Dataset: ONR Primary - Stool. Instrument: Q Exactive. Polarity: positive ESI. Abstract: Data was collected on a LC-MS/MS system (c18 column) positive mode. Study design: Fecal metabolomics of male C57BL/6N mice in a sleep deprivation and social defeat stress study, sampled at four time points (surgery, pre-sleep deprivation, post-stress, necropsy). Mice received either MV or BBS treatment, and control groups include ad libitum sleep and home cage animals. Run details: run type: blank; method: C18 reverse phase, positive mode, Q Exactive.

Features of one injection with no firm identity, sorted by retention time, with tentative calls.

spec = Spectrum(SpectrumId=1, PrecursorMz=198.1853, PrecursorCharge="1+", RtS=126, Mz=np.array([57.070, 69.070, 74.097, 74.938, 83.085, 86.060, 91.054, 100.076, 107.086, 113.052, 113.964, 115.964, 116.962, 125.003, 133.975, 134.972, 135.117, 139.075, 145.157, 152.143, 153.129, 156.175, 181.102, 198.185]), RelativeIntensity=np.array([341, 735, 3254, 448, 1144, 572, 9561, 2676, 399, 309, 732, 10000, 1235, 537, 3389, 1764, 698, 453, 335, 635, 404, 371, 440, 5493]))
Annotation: Tentative composition C12H24NO+.
Peak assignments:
  69.070 C5H9+ (loss of C7H15NO)
  74.097 C4H12N+ (loss of C8H12O)
  83.085 C6H11+ (loss of C6H13NO)
  86.060 C4H8NO+ (loss of C8H16)
  91.054 C7H7+ (loss of C5H17NO)
  100.076 C5H10NO+ (loss of C7H14)
  135.117 C10H15+ (loss of C2H9NO)
  152.143 C10H18N+ (loss of C2H6O)
  198.185 C12H24NO+ precursor

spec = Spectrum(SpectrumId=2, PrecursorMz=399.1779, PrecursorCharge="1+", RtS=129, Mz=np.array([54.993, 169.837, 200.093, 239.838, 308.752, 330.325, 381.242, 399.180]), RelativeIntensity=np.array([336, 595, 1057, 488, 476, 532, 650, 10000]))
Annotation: Ion formula C21H28NaO6+; adduct and structure open. Another ion of the same compound would help confirm this.

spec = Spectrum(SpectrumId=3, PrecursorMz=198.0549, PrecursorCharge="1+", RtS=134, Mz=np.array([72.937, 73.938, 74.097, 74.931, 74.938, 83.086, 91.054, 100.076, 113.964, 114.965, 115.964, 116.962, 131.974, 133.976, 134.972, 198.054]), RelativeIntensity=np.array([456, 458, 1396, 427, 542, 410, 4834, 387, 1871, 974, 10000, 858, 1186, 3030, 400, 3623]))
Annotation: Formula: undetermined. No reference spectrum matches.

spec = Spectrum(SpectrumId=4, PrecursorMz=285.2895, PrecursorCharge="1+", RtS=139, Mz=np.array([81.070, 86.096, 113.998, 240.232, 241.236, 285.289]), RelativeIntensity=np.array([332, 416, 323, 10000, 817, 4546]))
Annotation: C17H37N2O+; most likely C17H36N2O as [M+H]+. No structure assigned.
Possible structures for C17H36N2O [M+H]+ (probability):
  N-[3-(Dimethylamino)propyl]dodecanamide, CCCCCCCCCCCC(=O)NCCCN(C)C, p=0.48
  N-[3-(ethylamino)propyl]dodecanamide, CCCCCCCCCCCC(=O)NCCCNCC, p=0.08
  N-[2-(dimethylamino)ethyl]tridecanamide, CCCCCCCCCCCCC(=O)NCCN(C)C, p=0.06
  none of these, p=0.38
Peak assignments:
  86.096 C5H12N+ (loss of C12H25NO)
  240.232 C15H30NO+ (loss of C2H7N)
  285.289 C17H37N2O+ precursor

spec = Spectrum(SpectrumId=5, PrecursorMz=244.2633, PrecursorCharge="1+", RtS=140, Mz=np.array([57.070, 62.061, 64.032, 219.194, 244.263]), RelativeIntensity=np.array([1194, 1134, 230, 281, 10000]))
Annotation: C15H34NO+; most likely C15H33NO as [M+H]+. No structure assigned.
Possible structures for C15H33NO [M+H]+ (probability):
  laurixamine, CCCCCCCCCCCCOCCCN, p=0.32
  2-(11-methyldodecoxy)ethanamine, CC(C)CCCCCCCCCCOCCN, p=0.05
  2-tridecoxyethanamine, CCCCCCCCCCCCCOCCN, p=0.04
  none of these, p=0.59
Peak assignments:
  57.070 C4H9+ (loss of C11H25NO)
  62.061 C2H8NO+ (loss of C13H26)
  244.263 C15H34NO+ precursor

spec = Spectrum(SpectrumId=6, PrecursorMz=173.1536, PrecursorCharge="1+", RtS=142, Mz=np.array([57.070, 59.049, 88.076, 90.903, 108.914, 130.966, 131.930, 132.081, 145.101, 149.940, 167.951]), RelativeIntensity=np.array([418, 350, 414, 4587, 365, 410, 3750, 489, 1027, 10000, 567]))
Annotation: Tentative composition C10H21O2+. This spectrum alone may not be enough to confirm it. Much of the strong signal is not assigned to this ion.

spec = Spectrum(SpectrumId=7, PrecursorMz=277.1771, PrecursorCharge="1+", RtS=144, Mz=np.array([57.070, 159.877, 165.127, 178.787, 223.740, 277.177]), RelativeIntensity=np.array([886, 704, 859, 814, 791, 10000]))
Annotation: Tentative composition C15H26NaO3+.

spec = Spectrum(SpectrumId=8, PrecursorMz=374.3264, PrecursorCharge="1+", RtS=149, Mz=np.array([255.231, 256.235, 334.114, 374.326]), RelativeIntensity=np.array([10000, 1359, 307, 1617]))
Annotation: Tentative composition C21H44NO4+.
Peak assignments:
  255.231 C16H31O2+ (loss of C5H13NO2)
  374.326 C21H44NO4+ precursor

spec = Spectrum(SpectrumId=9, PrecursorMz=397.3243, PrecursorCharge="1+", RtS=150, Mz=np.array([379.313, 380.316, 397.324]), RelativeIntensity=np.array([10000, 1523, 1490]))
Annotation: Neutral losses: H2O to 379.313. Ranked ion formulas (unconfirmed): C23H45N2OS+ 0.17. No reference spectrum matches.

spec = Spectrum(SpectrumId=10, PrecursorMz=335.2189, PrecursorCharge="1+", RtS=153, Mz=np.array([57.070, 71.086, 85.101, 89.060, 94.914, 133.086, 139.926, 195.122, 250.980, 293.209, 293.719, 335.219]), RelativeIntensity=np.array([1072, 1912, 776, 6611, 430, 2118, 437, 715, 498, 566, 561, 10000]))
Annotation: Tentative composition C18H32NaO4+.
Peak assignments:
  57.070 C4H9+
  71.086 C5H11+
  85.101 C6H13+
  293.209 C16H30NaO3+ (loss of C2H2O)
  335.219 C18H32NaO4+ precursor

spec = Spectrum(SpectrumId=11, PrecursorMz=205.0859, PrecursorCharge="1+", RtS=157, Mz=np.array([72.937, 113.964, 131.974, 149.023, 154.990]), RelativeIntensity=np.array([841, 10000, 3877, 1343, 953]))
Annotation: Tentative composition C12H13O3+. This spectrum alone may not be enough to confirm it. Much of the strong signal is not assigned to this ion.

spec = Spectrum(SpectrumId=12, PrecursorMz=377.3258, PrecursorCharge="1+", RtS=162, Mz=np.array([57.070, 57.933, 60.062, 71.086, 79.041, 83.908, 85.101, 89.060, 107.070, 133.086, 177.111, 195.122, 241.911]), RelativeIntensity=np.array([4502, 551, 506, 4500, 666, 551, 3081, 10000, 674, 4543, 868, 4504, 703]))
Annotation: [M+H]+ of C21H44O5; a weak lead is 2-[2-[2-(2-tridecoxyethoxy)ethoxy]ethoxy]ethanol, CCCCCCCCCCCCCOCCOCCOCCOCCO or something close to it. Likely class: Organooxygen compounds.
Possible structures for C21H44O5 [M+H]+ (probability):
  2-[2-[2-(2-tridecoxyethoxy)ethoxy]ethoxy]ethanol, CCCCCCCCCCCCCOCCOCCOCCOCCO, p=0.47
  none of these, p=0.53
Peak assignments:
  57.070 C4H9+
  71.086 C5H11+
  85.101 C6H13+
  107.070 C4H11O3+
  195.122 C8H19O5+ (loss of C13H26)

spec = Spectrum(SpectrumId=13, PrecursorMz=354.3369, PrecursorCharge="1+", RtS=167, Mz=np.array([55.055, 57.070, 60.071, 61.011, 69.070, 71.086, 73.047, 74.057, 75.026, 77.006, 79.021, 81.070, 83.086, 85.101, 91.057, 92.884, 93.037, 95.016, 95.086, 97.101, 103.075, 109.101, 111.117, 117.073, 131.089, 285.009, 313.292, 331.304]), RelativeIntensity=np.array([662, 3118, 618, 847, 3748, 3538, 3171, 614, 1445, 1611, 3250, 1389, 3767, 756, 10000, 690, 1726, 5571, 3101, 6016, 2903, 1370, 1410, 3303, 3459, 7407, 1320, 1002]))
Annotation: Tentative composition C22H44NO2+. This spectrum alone may not be enough to confirm it. Much of the strong signal is not assigned to this ion.

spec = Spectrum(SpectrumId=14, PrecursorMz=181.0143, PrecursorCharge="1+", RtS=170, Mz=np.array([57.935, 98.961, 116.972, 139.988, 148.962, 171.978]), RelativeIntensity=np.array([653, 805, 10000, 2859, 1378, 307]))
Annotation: Reads as inorganic or metal-containing ion.

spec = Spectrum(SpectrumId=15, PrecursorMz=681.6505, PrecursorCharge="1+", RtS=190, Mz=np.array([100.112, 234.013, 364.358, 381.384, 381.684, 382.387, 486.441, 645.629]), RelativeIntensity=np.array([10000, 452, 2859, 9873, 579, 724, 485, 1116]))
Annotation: [M+H]+ of C42H84N2O4; a weak lead is CCCCCCC(O)CCCCCCCCCCC(=O)NCCCCCCNC(=O)CCCCCCCCCCC(O)CCCCCC or something close to it. Likely class: Fatty Acyls.
Possible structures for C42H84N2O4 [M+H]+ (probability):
  CCCCCCC(O)CCCCCCCCCCC(=O)NCCCCCCNC(=O)CCCCCCCCCCC(O)CCCCCC, p=0.57
  none of these, p=0.43
Peak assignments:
  100.112 C6H14N+
  364.358 C24H46NO+
  381.384 C24H49N2O+
  645.629 C42H81N2O2+ (loss of 2 H2O)
